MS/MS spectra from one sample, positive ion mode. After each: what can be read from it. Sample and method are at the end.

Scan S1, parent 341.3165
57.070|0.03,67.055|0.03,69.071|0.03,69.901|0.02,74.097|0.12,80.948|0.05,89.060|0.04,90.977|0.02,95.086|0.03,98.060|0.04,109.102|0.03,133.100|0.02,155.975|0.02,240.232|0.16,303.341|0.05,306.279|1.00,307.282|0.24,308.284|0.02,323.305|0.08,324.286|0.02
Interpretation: A weak lead: FA 18:1;O amide of ethylenediamine, C20H40N2O2, [M+H]+. Retention 400 s.
Fragment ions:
  74.097 C4H12N+
  98.060 C5H8NO+
  240.232 C15H30NO+
  306.279 C20H36NO+

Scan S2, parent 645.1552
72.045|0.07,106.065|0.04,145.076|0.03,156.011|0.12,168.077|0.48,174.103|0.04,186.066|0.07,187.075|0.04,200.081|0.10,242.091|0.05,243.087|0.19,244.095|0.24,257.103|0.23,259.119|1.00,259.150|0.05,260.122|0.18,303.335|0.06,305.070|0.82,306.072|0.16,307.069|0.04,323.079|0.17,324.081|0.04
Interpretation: Ion formula probably C26H29N8O8S2+. Retention 401 s.
Fragment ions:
  72.045 C3H6NO+
  156.011 C6H6NO2S+
  168.077 C7H10N3O2+

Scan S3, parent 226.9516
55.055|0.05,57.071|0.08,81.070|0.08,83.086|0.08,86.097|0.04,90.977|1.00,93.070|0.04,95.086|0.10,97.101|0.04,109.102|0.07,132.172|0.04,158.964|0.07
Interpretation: Probably not a sample metabolite as such: salt cluster ion, C3H3O6Na4+. Retention 430 s.

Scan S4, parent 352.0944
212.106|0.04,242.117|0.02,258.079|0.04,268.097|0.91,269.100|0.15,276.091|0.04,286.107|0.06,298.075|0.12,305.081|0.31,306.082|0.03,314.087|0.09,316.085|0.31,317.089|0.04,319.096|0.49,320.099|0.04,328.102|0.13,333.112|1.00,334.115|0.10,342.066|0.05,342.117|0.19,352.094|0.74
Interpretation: Ion formula probably C18H19KNO4+. Retention 439 s.

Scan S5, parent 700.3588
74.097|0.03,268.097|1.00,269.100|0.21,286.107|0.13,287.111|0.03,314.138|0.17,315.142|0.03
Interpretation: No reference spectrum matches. Formula candidates: C36H56NNaO9P+ 0.31. Retention 440 s.

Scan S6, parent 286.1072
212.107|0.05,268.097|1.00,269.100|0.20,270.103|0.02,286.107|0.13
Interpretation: Tentatively Coumarin 343, O=C(O)c1cc2cc3c4c(c2oc1=O)CCCN4CCC3 or a related isomer (C16H15NO4, [M+H]+). Class: Coumarins and derivatives. Retention 442 s.
Fragment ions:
  212.107 C14H14NO+
  268.097 C16H14NO3+
  286.107 C16H16NO4+ (precursor)
Possible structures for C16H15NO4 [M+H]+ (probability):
  Coumarin 343, O=C(O)c1cc2cc3c4c(c2oc1=O)CCCN4CCC3: 49%
  none of these: 51%

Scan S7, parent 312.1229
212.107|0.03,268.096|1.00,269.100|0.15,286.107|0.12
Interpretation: Likely formula C18H17NO4 ([M+H]+, ion C18H18NO4+). Retention 448 s.
Fragment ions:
  268.096 C16H14NO3+
  286.107 C16H16NO4+
Possible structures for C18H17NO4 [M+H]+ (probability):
  C=COC(=O)c1cc2cc3c4c(c2oc1=O)CCCN4CCC3 (in silico): 10%
  none of these: 90%

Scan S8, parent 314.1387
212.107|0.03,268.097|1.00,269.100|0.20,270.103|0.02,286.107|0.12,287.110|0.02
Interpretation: [M+H]+ of C18H19NO4, probably Coumarin 314, CCOC(=O)c1cc2cc3c4c(c2oc1=O)CCCN4CCC3. Class: Coumarins and derivatives. Retention 459 s.
Fragment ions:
  268.097 C16H14NO3+
  286.107 C16H16NO4+
Possible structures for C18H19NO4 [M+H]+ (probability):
  Coumarin 314, CCOC(=O)c1cc2cc3c4c(c2oc1=O)CCCN4CCC3: 88%
  none of these: 12%

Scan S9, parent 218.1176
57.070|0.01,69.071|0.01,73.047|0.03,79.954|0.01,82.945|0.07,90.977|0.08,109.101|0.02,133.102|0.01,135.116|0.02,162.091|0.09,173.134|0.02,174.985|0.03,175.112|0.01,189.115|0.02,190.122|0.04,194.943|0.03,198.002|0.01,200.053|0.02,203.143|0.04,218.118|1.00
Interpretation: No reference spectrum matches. No formula scored well. Neutral losses: CO to 190.122, HNCO to 175.112. By mass alone: 133.102 C10H13+, 109.101 C8H13+, 57.070 C4H9+. Retention 469 s.

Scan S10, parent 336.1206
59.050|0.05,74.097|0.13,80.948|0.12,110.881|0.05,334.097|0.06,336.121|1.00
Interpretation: Ion formula probably C18H19NNaO4+. Retention 471 s.

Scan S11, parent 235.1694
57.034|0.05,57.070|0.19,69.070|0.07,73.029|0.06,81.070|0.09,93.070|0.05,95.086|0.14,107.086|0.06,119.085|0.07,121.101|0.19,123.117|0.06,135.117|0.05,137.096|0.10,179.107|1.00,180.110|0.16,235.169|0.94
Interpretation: [M+H]+ of C15H22O2, probably 3,5-Ditert-butyl-4-hydroxybenzaldehyde, CC(C)(C)c1cc(C=O)cc(C(C)(C)C)c1O. Class: Prenol lipids. Retention 484 s.
Fragment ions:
  57.034 C3H5O+
  57.070 C4H9+
  69.070 C5H9+
  73.029 C3H5O2+
  81.070 C6H9+
  93.070 C7H9+
  95.086 C7H11+
  107.086 C8H11+
  119.085 C9H11+
  121.101 C9H13+
  123.117 C9H15+
  135.117 C10H15+
  137.096 C9H13O+
  179.107 C11H15O2+
  235.169 C15H23O2+ (precursor)
Possible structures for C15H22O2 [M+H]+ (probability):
  3,5-Ditert-butyl-4-hydroxybenzaldehyde, CC(C)(C)c1cc(C=O)cc(C(C)(C)C)c1O: 78%
  none of these: 22%

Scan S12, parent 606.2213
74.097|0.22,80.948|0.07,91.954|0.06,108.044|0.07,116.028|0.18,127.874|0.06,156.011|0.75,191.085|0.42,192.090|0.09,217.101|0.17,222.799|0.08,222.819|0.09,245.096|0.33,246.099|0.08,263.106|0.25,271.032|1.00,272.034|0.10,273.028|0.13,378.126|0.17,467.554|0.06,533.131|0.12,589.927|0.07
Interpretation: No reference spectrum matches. No formula scored well. By mass alone: 108.044 C6H6NO+, 74.097 C4H12N+. Retention 511 s.

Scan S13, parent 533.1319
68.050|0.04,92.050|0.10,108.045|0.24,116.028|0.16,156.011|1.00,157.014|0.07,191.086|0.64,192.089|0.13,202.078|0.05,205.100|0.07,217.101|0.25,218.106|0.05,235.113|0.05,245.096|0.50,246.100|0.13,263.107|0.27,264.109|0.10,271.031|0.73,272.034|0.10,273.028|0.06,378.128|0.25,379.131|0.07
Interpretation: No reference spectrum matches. No formula scored well. By mass alone: 108.045 C6H6NO+, 92.050 C6H6N+. Retention 512 s.

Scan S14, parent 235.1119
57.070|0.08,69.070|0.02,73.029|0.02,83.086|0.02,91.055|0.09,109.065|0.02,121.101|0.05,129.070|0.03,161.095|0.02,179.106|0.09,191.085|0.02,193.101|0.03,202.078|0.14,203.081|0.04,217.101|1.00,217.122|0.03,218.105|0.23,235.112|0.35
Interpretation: Likely formula C17H14O ([M+H]+, ion C17H15O+). Retention 524 s.
Fragment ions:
  91.055 C7H7+
  202.078 C16H10+•
  217.101 C17H13+
  235.112 C17H15O+ (precursor)

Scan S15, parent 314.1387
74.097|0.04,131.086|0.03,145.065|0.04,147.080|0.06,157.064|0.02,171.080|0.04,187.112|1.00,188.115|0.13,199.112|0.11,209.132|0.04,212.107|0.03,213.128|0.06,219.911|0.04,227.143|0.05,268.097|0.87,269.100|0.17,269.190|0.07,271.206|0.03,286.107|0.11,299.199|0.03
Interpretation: [M+H]+ of C18H19NO4, probably Coumarin 314, CCOC(=O)c1cc2cc3c4c(c2oc1=O)CCCN4CCC3. Class: Coumarins and derivatives. This scan alone may not settle the call. Retention 528 s.
Fragment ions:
  147.080 C10H11O+
  187.112 C13H15O+
  199.112 C14H15O+
  213.128 C15H17O+
  227.143 C16H19O+
  268.097 C16H14NO3+
Possible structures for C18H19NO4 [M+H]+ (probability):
  Coumarin 314, CCOC(=O)c1cc2cc3c4c(c2oc1=O)CCCN4CCC3: 88%
  none of these: 12%

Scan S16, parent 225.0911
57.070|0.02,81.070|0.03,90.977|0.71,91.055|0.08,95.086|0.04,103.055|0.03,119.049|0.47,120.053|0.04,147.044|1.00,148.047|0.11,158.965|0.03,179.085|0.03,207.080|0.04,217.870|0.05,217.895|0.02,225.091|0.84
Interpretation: Likely formula C15H12O2 ([M+H]+, ion C15H13O2+). Retention 536 s.
Fragment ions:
  91.055 C7H7+
  119.049 C8H7O+
  147.044 C9H7O2+
  207.080 C15H11O+
  225.091 C15H13O2+ (precursor)

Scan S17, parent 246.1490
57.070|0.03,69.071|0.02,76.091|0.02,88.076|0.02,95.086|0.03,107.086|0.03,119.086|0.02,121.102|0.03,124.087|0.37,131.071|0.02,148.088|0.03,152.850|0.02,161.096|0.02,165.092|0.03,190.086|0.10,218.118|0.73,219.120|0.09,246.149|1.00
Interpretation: Ion formula probably C15H20NO2+. Retention 538 s.
Fragment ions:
  95.086 C7H11+
  190.086 C11H12NO2+
  218.118 C13H16NO2+
  246.149 C15H20NO2+ (precursor)

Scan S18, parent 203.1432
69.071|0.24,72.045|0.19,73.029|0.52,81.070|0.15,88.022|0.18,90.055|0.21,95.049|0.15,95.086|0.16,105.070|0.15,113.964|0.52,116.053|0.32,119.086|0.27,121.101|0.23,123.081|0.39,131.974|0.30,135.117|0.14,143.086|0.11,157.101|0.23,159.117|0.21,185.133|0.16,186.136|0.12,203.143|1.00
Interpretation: Composition C14H19O+; not identified further. Retention 541 s.
Fragment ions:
  69.071 C5H9+
  81.070 C6H9+
  95.049 C6H7O+
  95.086 C7H11+
  105.070 C8H9+
  119.086 C9H11+
  121.101 C9H13+
  123.081 C8H11O+
  135.117 C10H15+
  143.086 C11H11+
  157.101 C12H13+
  159.117 C12H15+
  185.133 C14H17+
  203.143 C14H19O+ (precursor)

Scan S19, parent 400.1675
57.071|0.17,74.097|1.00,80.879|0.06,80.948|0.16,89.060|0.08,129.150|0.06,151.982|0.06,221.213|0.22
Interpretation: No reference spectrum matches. Formula candidates: C23H27ClNO3+ 0.14. By mass alone: 89.060 C4H9O2+, 74.097 C4H12N+. Retention 544 s.

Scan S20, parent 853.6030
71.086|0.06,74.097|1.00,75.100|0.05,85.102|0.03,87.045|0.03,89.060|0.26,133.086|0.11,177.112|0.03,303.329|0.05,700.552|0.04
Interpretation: Ion formula probably C48H85O12+. This ion alone may not settle the call. Much of the strong signal is not assigned to this ion. Retention 554 s.

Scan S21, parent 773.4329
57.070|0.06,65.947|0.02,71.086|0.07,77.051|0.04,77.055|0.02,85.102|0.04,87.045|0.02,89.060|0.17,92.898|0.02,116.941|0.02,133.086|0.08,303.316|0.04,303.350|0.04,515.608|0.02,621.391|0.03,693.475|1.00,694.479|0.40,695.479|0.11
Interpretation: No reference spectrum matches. No formula scored well. By mass alone: 89.060 C4H9O2+, 57.070 C4H9+. Retention 555 s.

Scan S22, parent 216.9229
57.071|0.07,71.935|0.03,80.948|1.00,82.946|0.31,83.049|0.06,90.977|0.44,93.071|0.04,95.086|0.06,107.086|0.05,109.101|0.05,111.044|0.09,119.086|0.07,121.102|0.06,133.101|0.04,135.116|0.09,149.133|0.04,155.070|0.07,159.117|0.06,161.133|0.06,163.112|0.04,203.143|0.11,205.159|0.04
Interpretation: Probably not a sample metabolite as such: salt cluster ion, C2O2ClF3Na3+. Retention 559 s.

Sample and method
Acquired on: Q Exactive HF
Preparation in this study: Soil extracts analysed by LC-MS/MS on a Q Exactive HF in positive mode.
Sample: run type: pooled QC
Data set: Tuebingen Forest Soil Meta-Metabolome
